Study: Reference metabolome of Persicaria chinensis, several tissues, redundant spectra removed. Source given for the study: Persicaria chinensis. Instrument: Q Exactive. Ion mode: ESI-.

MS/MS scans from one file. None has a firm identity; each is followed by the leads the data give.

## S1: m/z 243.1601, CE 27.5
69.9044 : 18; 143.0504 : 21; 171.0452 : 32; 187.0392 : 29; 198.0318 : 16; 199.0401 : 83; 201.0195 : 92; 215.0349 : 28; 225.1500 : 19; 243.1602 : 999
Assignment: Ion formula probably C13H23O4-.

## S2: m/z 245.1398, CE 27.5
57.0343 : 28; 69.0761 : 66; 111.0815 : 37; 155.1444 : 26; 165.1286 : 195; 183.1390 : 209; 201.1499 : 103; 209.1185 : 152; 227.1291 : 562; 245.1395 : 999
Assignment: [M-H]- of C12H22O5; a weak lead is 5-hydroxydodecanedioic acid, O=C(O)CCCCCCC(O)CCCC(=O)O or something close to it. Confidence 0.51.
Candidates for C12H22O5 [M-H]-, with the chance of each: 5-hydroxydodecanedioic acid, O=C(O)CCCCCCC(O)CCCC(=O)O 20%; 6-hydroxydodecanedioic acid, O=C(O)CCCCCC(O)CCCCC(=O)O 16%; 4-hydroxydodecanedioic acid, O=C(O)CCCCCCCC(O)CCC(=O)O (in silico) 6%; none of these 58%
Peak assignments: 57.0343 C3H5O-; 111.0815 C7H11O-; 155.1444 C10H19O- (C2H2O4 lost); 165.1286 C11H17O- (CH4O4 lost); 183.1390 C11H19O2- (CH2O3 lost); 201.1499 C11H21O3- (CO2 lost); 209.1185 C12H17O3- (2 H2O lost); 227.1291 C12H19O4- (H2O lost); 245.1395 precursor

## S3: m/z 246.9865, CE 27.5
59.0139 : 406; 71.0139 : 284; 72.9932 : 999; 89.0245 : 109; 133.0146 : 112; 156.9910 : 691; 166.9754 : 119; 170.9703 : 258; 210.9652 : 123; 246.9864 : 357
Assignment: Mass differences fit 2 H2O to 210.9652. Formula candidates: C4H8O10P- 0.66. The first would be C4H9O10P as [M-H]-. If C4H8O10P-: main product ions: 210.9652 C4H4O8P-, 170.9703 C2H4O7P-, 166.9754 C3H4O6P-, 156.9910 C2H6O6P-, 133.0146 C4H5O5-, 89.0245 C3H5O3-, 72.9932 C2HO3-, 71.0139 C3H3O2-, 59.0139 C2H3O2-. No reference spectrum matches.

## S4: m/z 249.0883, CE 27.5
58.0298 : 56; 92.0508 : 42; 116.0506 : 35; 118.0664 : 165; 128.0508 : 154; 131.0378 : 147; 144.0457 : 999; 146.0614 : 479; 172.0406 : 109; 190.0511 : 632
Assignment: [M-H]- of C12H14N2O4, probably 2-acetamido-4-(2-aminophenyl)-4-oxobutanoic acid, CC(=O)NC(CC(=O)c1ccccc1N)C(=O)O. Confidence 0.83.
Candidates for C12H14N2O4 [M-H]-, with the chance of each: 2-acetamido-4-(2-aminophenyl)-4-oxobutanoic acid, CC(=O)NC(CC(=O)c1ccccc1N)C(=O)O 83%; none of these 17%
Peak assignments: 58.0298 C2H4NO-; 92.0508 C6H6N- (piece *c1ccccc1N); 118.0664 C8H8N-; 128.0508 C9H6N-; 131.0378 C8H5NO-•; 144.0457 C9H6NO-; 146.0614 C9H8NO-; 172.0406 C10H6NO2- (C2H7NO2 lost); 190.0511 C10H8NO3- (piece *C(CC(=O)c1ccccc1N)C(=O)O)

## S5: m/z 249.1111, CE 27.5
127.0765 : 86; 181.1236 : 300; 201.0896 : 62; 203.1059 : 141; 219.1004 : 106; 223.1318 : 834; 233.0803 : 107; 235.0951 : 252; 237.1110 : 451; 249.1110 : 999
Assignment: Mass differences fit CH2O to 219.1004, CH2O2 to 203.1059. By mass alone: 127.0765 C7H11O2-. No confident formula. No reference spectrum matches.

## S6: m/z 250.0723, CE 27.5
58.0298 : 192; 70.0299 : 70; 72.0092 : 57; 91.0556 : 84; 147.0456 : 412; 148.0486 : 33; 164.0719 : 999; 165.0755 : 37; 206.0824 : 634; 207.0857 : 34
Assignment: [M-H]- of C12H13NO5, probably n-carboxyacetyl-d-phenylalanine, O=C(O)CC(=O)NC(Cc1ccccc1)C(=O)O. Class: Carboxylic acids and derivatives. Confidence 0.71.
Candidates for C12H13NO5 [M-H]-, with the chance of each: n-carboxyacetyl-d-phenylalanine, O=C(O)CC(=O)NC(Cc1ccccc1)C(=O)O 71%; none of these 29%
Peak assignments: 58.0298 C2H4NO-; 70.0299 C3H4NO-; 72.0092 C2H2NO2-; 91.0556 C7H7- (piece *Cc1ccccc1); 147.0456 C9H7O2- (piece *C(Cc1ccccc1)C(=O)O); 164.0719 C9H10NO2- (piece *NC(Cc1ccccc1)C(=O)O); 206.0824 C11H12NO3- (CO2 lost)

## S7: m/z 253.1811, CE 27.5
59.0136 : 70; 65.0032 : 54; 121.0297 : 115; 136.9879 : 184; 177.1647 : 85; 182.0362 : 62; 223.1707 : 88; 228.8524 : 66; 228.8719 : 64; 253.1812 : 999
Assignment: The ion is C15H25O3-. Confidence 0.94.
Peak assignments: 59.0136 C2H3O2-; 65.0032 C4HO-; 121.0297 C7H5O2-; 177.1647 C13H21- (C2H4O3 lost); 223.1707 C14H23O2- (CH2O lost); 253.1812 precursor

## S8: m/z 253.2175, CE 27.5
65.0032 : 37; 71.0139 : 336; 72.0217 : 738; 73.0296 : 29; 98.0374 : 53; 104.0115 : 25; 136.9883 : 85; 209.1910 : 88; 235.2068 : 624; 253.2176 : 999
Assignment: C16H29O2-; most likely C16H30O2 as [M-H]-. No structure assigned. Confidence 0.99.
Peak assignments: 65.0032 C4HO-; 71.0139 C3H3O2-; 209.1910 C14H25O- (C2H4O lost); 235.2068 C16H27O- (H2O lost); 253.2176 precursor

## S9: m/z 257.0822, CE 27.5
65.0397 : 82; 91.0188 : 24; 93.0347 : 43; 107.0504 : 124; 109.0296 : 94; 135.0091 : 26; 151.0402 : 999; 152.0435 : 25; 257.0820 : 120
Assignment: [M-H]- of C15H14O4, probably Davidigenin, O=C(CCc1ccc(O)cc1)c1ccc(O)cc1O. Confidence 0.72.
Candidates for C15H14O4 [M-H]-, with the chance of each: Davidigenin, O=C(CCc1ccc(O)cc1)c1ccc(O)cc1O 72%; none of these 28%
Peak assignments: 65.0397 C5H5-; 93.0347 C6H5O- (piece *c1ccc(O)cc1); 107.0504 C7H7O- (piece *Cc1ccc(O)cc1); 109.0296 C6H5O2- (piece *c1ccc(O)cc1O); 151.0402 C8H7O3- (piece *CC(=O)c1ccc(O)cc1O); 257.0820 precursor

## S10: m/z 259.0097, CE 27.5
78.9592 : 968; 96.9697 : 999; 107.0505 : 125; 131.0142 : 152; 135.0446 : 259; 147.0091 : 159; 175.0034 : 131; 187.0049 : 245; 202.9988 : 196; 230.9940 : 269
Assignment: No confident formula. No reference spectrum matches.

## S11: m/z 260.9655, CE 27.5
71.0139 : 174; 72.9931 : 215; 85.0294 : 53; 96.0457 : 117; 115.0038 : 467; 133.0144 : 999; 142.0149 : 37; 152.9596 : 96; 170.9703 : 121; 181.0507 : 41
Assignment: By mass alone: 72.9931 C2HO3-. No confident formula. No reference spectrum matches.

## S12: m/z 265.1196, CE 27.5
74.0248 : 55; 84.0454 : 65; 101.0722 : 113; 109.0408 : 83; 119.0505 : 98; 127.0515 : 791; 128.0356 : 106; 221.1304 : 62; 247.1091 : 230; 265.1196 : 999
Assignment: Tentatively gamma-glutamyltyramine, NC(CCC(=O)NCCc1ccc(O)cc1)C(=O)O (C13H18N2O4, [M-H]-). Confidence 0.68.
Candidates for C13H18N2O4 [M-H]-, with the chance of each: gamma-glutamyltyramine, NC(CCC(=O)NCCc1ccc(O)cc1)C(=O)O 68%; NC(CCC(=O)O)C(=O)NC1CCCc2occc21 3%; none of these 29%
Peak assignments: 74.0248 C2H4NO2-; 84.0454 C4H6NO-; 101.0722 C4H9N2O-; 109.0408 C5H5N2O-; 119.0505 C8H7O-; 127.0515 C5H7N2O2-; 128.0356 C5H6NO3-; 221.1304 C12H17N2O2- (CO2 lost); 247.1091 C13H15N2O3- (H2O lost); 265.1196 precursor

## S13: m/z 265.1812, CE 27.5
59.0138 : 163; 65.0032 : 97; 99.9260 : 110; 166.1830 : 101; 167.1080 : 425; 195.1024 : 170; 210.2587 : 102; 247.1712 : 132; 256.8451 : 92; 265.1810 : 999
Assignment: A weak lead: FA 16:3;O, C16H26O3, [M-H]-. Confidence 0.66.
Peak assignments: 59.0138 C2H3O2-; 65.0032 C4HO-; 167.1080 C10H15O2- (C6H10O lost); 195.1024 C11H15O3- (C5H10 lost); 247.1712 C16H23O2- (H2O lost); 265.1810 precursor

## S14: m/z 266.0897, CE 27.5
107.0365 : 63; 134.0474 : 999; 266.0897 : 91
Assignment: [M-H]- of C10H13N5O4, probably Adenosine, Nc1ncnc2c1ncn2C1OC(CO)C(O)C1O. Confidence 0.78.
Candidates for C10H13N5O4 [M-H]-, with the chance of each: Adenosine, Nc1ncnc2c1ncn2C1OC(CO)C(O)C1O 78%; none of these 22%
Peak assignments: 107.0365 C4H3N4-; 134.0474 C5H4N5- deprotonated adenine; 266.0897 precursor

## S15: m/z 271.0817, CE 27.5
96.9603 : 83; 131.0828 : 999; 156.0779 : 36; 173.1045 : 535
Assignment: Mass differences fit H3PO4 to 173.1045. By mass alone: 173.1045 C6H13N4O2-, 131.0828 C5H11N2O2-. No confident formula. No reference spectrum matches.

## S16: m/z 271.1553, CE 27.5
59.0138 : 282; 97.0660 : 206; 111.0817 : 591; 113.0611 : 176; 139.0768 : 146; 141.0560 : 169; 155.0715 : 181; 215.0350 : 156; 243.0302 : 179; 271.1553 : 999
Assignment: A weak lead: FA 14:2;O3, C14H24O5, [M-H]-. Confidence 0.50.
Peak assignments: 59.0138 C2H3O2-; 97.0660 C6H9O-; 111.0817 C7H11O-; 113.0611 C6H9O2-; 139.0768 C8H11O2-; 141.0560 C7H9O3-; 155.0715 C8H11O3-; 271.1553 precursor

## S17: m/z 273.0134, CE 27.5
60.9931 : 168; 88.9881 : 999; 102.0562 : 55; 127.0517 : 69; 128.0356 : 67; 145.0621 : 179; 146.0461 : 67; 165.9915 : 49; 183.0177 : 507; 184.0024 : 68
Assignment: No confident formula. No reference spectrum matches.

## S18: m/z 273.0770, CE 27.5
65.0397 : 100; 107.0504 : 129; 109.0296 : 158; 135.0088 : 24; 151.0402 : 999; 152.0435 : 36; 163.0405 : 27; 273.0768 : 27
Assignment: [M-H]- of C15H14O5; a weak lead is O=C(CCc1ccc(O)c(O)c1)c1ccc(O)cc1O or something close to it. Confidence 0.51.
Candidates for C15H14O5 [M-H]-, with the chance of each: O=C(CCc1ccc(O)c(O)c1)c1ccc(O)cc1O 24%; none of these 76%
Peak assignments: 65.0397 C5H5-; 107.0504 C7H7O-; 109.0296 C6H5O2-; 151.0402 C8H7O3-; 273.0768 precursor

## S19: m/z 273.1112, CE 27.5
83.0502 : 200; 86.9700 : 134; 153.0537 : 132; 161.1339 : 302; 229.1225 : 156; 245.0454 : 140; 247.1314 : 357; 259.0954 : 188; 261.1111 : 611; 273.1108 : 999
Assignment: Mass differences fit CO2 to 229.1225. By mass alone: 161.1339 C12H17-, 83.0502 C5H7O-. No confident formula. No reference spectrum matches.

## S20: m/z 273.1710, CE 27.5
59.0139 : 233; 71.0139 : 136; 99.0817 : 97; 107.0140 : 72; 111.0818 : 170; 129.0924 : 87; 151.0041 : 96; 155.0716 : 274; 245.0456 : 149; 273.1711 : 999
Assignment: A weak lead: FA 14:1;O3, C14H26O5, [M-H]-. Confidence 0.59.
Peak assignments: 59.0139 C2H3O2-; 71.0139 C3H3O2-; 99.0817 C6H11O-; 111.0818 C7H11O-; 129.0924 C7H13O2-; 155.0716 C8H11O3-; 273.1711 precursor

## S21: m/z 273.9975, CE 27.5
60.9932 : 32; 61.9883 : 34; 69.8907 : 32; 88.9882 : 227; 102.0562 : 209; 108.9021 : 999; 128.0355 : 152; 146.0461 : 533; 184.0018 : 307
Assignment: No confident formula. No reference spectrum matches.

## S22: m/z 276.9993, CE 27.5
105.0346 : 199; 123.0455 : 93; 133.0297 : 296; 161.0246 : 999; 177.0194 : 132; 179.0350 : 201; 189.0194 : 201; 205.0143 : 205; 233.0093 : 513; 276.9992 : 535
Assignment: Tentatively 2,3,9,10-tetrahydroxypyrano[3,2-c]isochromene-6,8-dione, O=c1cc2c(=O)oc3cc(O)c(O)oc3c2c(O)c1O (C12H6O8, [M-H]-). Confidence 0.65.
Candidates for C12H6O8 [M-H]-, with the chance of each: 2,3,9,10-tetrahydroxypyrano[3,2-c]isochromene-6,8-dione, O=c1cc2c(=O)oc3cc(O)c(O)oc3c2c(O)c1O 65%; 2,2,6,6-tetrahydroxy-s-indacene-1,3,5,7-tetrone, O=C1c2cc3c(cc2C(=O)C1(O)O)C(=O)C(O)(O)C3=O 3%; O=C1C(=O)C2OC(=O)c3cc(O)c(O)c(O)c3C2C1=O 3%; none of these 29%
Peak assignments: 161.0246 C9H5O3-; 177.0194 C9H5O4- (C3O4 lost); 276.9992 precursor

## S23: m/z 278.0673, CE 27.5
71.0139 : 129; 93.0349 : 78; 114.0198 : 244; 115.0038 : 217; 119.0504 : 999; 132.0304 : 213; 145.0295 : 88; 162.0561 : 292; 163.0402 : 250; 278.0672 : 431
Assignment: [M-H]- of C13H13NO6; a weak lead is N-Coumaroyl-aspartic acid, O=C(O)CC(NC(=O)C=Cc1ccc(O)cc1)C(=O)O or something close to it. Confidence 0.51.
Candidates for C13H13NO6 [M-H]-, with the chance of each: N-Coumaroyl-aspartic acid, O=C(O)CC(NC(=O)C=Cc1ccc(O)cc1)C(=O)O 34%; O=C(O)CC(NC(=O)C=Cc1cccc(O)c1)C(=O)O 12%; none of these 54%
Peak assignments: 71.0139 C3H3O2-; 93.0349 C6H5O-; 114.0198 C4H4NO3-; 115.0038 C4H3O4-; 119.0504 C8H7O-; 132.0304 C4H6NO4-; 145.0295 C9H5O2-; 162.0561 C9H8NO2-; 163.0402 C9H7O3-; 278.0672 precursor

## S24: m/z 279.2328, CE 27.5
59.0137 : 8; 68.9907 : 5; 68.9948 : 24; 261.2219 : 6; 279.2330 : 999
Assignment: C18H31O2-; most likely C18H32O2 as [M-H]-. No structure assigned.

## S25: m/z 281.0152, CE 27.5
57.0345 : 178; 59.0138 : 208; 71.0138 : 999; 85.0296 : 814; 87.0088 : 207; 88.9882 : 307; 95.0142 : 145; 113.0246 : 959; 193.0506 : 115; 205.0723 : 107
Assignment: Ion formula probably C8H9O11-. Confidence 0.51.
Peak assignments: 57.0345 C3H5O-; 59.0138 C2H3O2-; 71.0138 C3H3O2-; 85.0296 C4H5O2-; 87.0088 C3H3O3-; 88.9882 C2HO4-; 95.0142 C5H3O2-; 113.0246 C5H5O3-

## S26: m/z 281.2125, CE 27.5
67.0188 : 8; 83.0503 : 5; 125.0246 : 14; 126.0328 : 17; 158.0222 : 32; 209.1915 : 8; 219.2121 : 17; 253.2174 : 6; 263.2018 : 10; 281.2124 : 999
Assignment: C17H29O3-; most likely C17H30O3 as [M-H]-. No structure assigned. Confidence 0.95.
Candidates for C17H30O3 [M-H]-, with the chance of each: CCCCCCCCCCCCC1=C(O)C(C)OC1=O (in silico) 17%; none of these 83%
Peak assignments: 67.0188 C4H3O-; 83.0503 C5H7O-; 125.0246 C6H5O3-; 126.0328 C6H6O3-•; 209.1915 C14H25O- (C3H4O2 lost); 219.2121 C16H27- (CH2O3 lost); 253.2174 C16H29O2- (CO lost); 263.2018 C17H27O2- (H2O lost); 281.2124 precursor

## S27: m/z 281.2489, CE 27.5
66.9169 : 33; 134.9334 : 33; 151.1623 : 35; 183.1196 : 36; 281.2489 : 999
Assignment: The ion is C18H33O2-.

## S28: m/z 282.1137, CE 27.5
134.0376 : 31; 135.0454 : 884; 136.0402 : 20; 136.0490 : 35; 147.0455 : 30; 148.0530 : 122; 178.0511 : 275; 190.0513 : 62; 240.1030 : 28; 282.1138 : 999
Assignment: [M-H]- of C17H17NO3, probably 3-(3,4-dihydroxyphenyl)-N-(2-phenylethyl)prop-2-enamide, O=C(C=Cc1ccc(O)c(O)c1)NCCc1ccccc1. Confidence 0.80.
Candidates for C17H17NO3 [M-H]-, with the chance of each: 3-(3,4-dihydroxyphenyl)-N-(2-phenylethyl)prop-2-enamide, O=C(C=Cc1ccc(O)c(O)c1)NCCc1ccccc1 80%; none of these 20%
Peak assignments: 135.0454 C8H7O2- (piece *C=Cc1ccc(O)c(O)c1); 148.0530 C9H8O2-•; 178.0511 C9H8NO3- (piece *NC(=O)C=Cc1ccc(O)c(O)c1); 190.0513 C10H8NO3- (piece *CNC(=O)C=Cc1ccc(O)c(O)c1); 282.1138 precursor

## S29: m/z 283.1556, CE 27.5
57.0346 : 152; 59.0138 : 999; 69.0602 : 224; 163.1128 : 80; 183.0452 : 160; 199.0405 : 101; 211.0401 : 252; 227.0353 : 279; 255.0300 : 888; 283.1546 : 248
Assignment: Ion formula probably C15H23O5-.

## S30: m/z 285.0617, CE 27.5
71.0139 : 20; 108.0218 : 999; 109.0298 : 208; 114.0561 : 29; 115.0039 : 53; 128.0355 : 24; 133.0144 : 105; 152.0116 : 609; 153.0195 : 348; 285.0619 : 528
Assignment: [M-H]- of C12H14O8; a weak lead is O=C(O)c1cc(OC2OCC(O)C(O)C2O)ccc1O or something close to it. Class: Organooxygen compounds. Confidence 0.53.
Candidates for C12H14O8 [M-H]-, with the chance of each: O=C(O)c1cc(OC2OCC(O)C(O)C2O)ccc1O 41%; 2,3-dihydroxybenzoic acid, O=C(O)c1cccc(OC2OCC(O)C(O)C2O)c1O 4%; none of these 55%
Peak assignments: 108.0218 C6H4O2-•; 109.0298 C6H5O2-; 115.0039 C4H3O4-; 133.0144 C4H5O5-; 152.0116 C7H4O4-•; 153.0195 C7H5O4-; 285.0619 precursor

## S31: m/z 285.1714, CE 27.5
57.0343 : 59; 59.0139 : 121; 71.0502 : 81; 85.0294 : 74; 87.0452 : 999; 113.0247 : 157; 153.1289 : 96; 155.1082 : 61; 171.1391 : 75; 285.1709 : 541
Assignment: Ion formula probably C15H25O5-. Confidence 0.80.
Peak assignments: 57.0343 C3H5O-; 59.0139 C2H3O2-; 71.0502 C4H7O-; 85.0294 C4H5O2-; 87.0452 C4H7O2-; 113.0247 C5H5O3-; 153.1289 C10H17O-; 155.1082 C9H15O2-; 171.1391 C10H19O2-; 285.1709 precursor

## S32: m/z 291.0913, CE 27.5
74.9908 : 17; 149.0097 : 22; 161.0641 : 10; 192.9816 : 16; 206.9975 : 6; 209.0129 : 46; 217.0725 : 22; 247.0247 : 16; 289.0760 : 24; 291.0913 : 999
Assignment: Formula candidates: C12H19O6S- 0.75. The first would be C12H20O6S as [M-H]-. If C12H19O6S-: peaks explained: 217.0725 C9H13O6-, 209.0129 C6H9O6S-, 206.9975 C6H7O6S-, 192.9816 C5H5O6S-, 161.0641 C7H13O2S-, 149.0097 C4H5O6-, 74.9908 C2H3OS-. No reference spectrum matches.

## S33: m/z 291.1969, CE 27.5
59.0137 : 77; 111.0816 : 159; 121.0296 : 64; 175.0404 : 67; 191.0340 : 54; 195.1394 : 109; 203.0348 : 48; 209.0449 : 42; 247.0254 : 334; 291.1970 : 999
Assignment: The ion is C18H27O3-.

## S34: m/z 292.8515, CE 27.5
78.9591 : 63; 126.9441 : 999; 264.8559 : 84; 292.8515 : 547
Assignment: Reads as inorganic or metal-containing ion. Confidence 0.65.
